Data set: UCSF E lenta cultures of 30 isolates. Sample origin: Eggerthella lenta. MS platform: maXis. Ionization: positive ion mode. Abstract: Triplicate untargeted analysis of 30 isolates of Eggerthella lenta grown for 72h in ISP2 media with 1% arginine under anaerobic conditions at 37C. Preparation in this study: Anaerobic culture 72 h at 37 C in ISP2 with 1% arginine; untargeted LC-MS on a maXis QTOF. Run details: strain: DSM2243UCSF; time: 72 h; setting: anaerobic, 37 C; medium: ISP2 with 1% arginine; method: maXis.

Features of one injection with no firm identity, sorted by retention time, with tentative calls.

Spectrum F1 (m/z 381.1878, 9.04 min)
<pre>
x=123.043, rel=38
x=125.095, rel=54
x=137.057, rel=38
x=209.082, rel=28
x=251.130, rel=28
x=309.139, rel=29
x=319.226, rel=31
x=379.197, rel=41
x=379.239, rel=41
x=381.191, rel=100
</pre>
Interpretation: Tentative composition C18H30NaO7+. This spectrum alone may not be enough to confirm it.

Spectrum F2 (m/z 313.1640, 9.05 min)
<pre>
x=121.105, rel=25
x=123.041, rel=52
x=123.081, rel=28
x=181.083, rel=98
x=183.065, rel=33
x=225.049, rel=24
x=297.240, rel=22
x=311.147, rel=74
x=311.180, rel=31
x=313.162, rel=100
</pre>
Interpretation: Tentative composition C14H26NaO6+. This spectrum alone may not be enough to confirm it.

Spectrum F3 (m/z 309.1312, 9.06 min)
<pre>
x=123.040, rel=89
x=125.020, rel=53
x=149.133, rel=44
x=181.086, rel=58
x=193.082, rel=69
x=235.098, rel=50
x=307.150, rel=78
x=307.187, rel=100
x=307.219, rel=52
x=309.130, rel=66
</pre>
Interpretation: Tentative composition C14H22NaO6+. This spectrum alone may not be enough to confirm it.

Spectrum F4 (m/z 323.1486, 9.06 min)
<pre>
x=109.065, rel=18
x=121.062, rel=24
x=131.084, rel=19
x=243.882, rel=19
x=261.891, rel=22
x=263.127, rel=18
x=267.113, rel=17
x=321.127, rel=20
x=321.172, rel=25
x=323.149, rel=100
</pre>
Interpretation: Tentative composition C16H20N4NaO2+. Estimated probability 0.58.
Peaks:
  109.065 = C7H9O+
  121.062 = C6H10NaO+
  263.127 = C14H16N4Na+ (loss of C2H4O2)
  267.113 = C16H15N2O2+ (loss of H5N2Na)
  323.149 = precursor

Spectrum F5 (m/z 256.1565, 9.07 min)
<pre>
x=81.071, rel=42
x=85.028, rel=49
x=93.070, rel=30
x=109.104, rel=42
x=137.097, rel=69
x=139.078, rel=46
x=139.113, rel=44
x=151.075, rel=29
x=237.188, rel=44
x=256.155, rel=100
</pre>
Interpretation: Tentative composition C13H22NO4+. A better scan would help confirm this.

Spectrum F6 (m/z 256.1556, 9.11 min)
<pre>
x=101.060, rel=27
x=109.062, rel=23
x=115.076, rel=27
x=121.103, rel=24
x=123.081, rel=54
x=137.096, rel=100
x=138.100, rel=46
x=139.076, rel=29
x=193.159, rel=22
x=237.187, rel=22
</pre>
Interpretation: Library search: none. No formula scored well. Low-mass fragments fit 123.081 C8H11O+, 115.076 C6H11O2+.

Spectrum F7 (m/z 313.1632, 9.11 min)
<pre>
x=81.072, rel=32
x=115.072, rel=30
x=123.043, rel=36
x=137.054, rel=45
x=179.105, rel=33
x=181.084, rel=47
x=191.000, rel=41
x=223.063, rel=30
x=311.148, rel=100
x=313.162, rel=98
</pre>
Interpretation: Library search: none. No formula scored well.

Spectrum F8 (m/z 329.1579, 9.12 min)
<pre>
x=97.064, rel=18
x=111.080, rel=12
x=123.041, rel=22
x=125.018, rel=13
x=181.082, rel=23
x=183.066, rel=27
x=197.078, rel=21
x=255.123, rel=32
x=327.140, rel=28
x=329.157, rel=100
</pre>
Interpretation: Tentative composition C14H26NaO7+. Another ion of the same compound would help confirm this.

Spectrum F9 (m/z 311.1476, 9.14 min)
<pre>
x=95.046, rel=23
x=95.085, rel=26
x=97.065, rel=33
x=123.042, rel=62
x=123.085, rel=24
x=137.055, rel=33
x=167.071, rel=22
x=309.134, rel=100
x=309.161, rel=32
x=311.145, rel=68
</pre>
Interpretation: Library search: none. No formula scored well. Low-mass fragments fit 95.085 C7H11+.

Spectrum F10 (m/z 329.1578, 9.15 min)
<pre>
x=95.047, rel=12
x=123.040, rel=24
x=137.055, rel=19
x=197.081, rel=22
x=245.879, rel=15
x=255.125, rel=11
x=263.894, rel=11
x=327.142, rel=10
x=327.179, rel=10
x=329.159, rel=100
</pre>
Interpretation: Tentative composition C14H26NaO7+. Another ion of the same compound would help confirm this.

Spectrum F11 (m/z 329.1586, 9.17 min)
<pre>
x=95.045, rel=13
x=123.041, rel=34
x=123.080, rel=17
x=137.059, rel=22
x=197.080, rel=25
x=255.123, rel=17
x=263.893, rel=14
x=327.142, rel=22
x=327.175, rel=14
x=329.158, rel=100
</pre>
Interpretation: Tentative composition C14H26NaO7+. Another ion of the same compound would help confirm this.

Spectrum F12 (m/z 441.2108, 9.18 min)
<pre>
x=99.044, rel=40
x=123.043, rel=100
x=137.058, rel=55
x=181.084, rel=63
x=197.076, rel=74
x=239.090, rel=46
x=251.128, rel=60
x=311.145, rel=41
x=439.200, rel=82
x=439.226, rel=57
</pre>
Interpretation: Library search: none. No formula scored well.

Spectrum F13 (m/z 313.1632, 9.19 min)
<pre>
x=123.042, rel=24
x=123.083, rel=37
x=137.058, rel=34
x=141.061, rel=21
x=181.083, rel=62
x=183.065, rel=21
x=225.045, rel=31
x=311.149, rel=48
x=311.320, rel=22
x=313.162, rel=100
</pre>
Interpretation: Tentative composition C14H26NaO6+. This spectrum alone may not be enough to confirm it.

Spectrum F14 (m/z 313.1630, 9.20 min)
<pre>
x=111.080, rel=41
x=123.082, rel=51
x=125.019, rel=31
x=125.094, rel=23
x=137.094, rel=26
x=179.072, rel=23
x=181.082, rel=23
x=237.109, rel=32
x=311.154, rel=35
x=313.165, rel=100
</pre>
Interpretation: Tentative composition C14H26NaO6+. This spectrum alone may not be enough to confirm it.

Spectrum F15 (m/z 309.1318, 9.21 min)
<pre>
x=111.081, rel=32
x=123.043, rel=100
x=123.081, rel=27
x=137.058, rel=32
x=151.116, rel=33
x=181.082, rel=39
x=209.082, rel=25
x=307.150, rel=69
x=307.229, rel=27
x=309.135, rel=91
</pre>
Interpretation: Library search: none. No formula scored well. Low-mass fragments fit 111.081 C7H11O+.

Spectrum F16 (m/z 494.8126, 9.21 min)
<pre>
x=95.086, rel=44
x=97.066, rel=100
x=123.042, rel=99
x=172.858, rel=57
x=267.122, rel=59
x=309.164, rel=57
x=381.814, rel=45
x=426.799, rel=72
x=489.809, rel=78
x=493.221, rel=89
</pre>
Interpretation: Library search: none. No formula scored well. Low-mass fragments fit 97.066 C6H9O+, 95.086 C7H11+.

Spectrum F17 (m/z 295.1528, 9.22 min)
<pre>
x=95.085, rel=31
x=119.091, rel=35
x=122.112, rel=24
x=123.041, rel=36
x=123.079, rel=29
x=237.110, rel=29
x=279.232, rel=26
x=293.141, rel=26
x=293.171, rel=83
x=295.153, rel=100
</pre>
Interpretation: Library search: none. No formula scored well. Low-mass fragments fit 95.085 C7H11+.

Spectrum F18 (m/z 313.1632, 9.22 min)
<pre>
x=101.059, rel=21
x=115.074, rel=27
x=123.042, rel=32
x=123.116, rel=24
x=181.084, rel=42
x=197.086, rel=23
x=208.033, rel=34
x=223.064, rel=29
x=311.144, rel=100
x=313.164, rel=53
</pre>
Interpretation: Tentative composition C14H26NaO6+. This spectrum alone may not be enough to confirm it.

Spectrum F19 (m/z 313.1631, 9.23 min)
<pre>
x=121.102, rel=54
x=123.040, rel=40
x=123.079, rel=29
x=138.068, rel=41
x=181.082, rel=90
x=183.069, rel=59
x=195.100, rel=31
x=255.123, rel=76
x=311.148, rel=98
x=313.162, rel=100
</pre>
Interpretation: Tentative composition C14H26NaO6+. This spectrum alone may not be enough to confirm it.

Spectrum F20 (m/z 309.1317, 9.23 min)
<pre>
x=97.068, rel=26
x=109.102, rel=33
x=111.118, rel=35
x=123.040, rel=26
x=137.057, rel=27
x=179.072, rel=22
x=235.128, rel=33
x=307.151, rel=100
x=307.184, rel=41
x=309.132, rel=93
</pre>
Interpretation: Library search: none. No formula scored well. Low-mass fragments fit 111.118 C8H15+, 109.102 C8H13+.

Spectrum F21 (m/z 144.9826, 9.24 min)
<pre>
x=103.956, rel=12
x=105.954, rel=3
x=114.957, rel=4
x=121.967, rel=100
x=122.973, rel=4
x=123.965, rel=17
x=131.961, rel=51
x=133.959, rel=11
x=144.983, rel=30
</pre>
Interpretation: Likely inorganic or metal-containing ion. Estimated probability 0.80.

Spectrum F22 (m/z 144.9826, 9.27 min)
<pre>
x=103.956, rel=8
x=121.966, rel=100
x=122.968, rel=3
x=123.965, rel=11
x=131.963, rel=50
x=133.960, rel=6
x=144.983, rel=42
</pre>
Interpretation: Likely inorganic or metal-containing ion. A better scan would help confirm this. Estimated probability 0.76.

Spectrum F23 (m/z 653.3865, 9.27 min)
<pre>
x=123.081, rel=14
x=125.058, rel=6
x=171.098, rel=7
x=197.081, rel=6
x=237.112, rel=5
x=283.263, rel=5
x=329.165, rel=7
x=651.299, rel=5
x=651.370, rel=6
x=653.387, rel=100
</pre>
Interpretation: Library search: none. No formula scored well. Low-mass fragments fit 123.081 C8H11O+.

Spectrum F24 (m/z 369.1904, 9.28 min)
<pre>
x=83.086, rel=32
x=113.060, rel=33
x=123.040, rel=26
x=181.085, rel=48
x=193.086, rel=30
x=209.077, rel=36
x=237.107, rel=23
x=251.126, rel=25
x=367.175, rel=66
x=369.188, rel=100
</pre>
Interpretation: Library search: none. No formula scored well. Low-mass fragments fit 83.086 C6H11+.

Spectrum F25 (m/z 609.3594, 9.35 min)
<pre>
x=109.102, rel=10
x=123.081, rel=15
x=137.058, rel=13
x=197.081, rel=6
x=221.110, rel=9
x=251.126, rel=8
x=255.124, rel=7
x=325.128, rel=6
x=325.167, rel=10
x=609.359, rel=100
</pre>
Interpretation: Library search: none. No formula scored well. Low-mass fragments fit 123.081 C8H11O+, 109.102 C8H13+.

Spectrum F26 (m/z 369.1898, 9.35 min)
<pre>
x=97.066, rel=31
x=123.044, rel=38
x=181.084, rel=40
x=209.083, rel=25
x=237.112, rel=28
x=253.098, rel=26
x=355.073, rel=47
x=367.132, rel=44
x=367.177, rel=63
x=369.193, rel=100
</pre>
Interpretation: Tentative composition C19H29O7+. A better scan would help confirm this. Some main peaks are unassigned, so the spectrum may be mixed.

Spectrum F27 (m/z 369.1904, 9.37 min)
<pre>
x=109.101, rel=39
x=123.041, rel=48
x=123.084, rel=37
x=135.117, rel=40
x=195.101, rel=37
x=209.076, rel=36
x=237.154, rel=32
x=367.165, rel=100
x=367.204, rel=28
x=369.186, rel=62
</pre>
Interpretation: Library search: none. No formula scored well. Low-mass fragments fit 135.117 C10H15+, 109.101 C8H13+.

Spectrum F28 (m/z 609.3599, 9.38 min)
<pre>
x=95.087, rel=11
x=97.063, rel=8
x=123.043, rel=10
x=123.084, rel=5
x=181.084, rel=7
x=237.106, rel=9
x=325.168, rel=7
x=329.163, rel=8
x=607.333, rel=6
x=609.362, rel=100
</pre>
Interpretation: Tentative composition C31H54NaO10+. A better scan would help confirm this.

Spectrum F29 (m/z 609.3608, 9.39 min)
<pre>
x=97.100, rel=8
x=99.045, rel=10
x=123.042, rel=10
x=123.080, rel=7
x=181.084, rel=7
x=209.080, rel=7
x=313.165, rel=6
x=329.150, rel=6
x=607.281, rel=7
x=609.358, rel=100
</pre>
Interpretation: Tentative composition C31H54NaO10+. A better scan would help confirm this. Estimated probability 0.66.
Peaks:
  99.045 = C5H7O2+
  123.042 = C5H8NaO2+
  123.080 = C8H11O+
  181.084 = C8H14NaO3+
  209.080 = C11H13O4+
  313.165 = C16H25O6+
  609.358 = precursor

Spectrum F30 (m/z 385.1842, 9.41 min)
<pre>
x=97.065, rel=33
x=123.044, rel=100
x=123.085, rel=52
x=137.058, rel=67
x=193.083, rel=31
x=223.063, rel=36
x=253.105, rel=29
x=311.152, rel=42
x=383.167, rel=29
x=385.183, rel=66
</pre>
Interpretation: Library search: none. No formula scored well.

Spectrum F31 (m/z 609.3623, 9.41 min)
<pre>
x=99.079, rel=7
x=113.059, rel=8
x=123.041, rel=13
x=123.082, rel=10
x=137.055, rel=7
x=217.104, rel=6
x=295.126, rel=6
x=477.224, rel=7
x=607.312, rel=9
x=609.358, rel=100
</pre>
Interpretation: Tentative composition C31H54NaO10+. A better scan would help confirm this.

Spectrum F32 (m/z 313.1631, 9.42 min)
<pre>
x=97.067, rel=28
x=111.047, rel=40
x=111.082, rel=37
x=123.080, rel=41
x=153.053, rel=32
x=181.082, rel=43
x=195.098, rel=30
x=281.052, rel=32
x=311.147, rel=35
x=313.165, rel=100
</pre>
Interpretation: Tentative composition C14H26NaO6+. This spectrum alone may not be enough to confirm it.

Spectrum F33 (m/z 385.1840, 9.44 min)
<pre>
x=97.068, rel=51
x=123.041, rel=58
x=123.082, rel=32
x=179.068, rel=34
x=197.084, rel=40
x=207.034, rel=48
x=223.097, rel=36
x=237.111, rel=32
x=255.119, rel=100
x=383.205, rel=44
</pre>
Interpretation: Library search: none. No formula scored well. Low-mass fragments fit 123.082 C8H11O+.

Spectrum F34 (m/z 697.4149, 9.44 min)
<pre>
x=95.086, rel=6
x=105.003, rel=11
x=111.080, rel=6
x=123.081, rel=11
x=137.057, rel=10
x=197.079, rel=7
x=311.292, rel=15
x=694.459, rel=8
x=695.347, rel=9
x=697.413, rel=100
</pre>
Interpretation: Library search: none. No formula scored well. Low-mass fragments fit 123.081 C8H11O+, 95.086 C7H11+.
